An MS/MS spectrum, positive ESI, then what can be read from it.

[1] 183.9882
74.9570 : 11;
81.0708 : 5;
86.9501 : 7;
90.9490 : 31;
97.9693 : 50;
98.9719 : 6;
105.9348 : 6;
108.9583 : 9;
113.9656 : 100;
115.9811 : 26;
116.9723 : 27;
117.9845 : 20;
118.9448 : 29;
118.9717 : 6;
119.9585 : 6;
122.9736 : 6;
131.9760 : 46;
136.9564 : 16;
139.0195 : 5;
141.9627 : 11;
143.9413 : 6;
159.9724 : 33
Likely inorganic or metal-containing ion. Retention time: 13 s.

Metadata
Organism or sample type: Mus musculus
Mass spectrometer: maXis
Preparation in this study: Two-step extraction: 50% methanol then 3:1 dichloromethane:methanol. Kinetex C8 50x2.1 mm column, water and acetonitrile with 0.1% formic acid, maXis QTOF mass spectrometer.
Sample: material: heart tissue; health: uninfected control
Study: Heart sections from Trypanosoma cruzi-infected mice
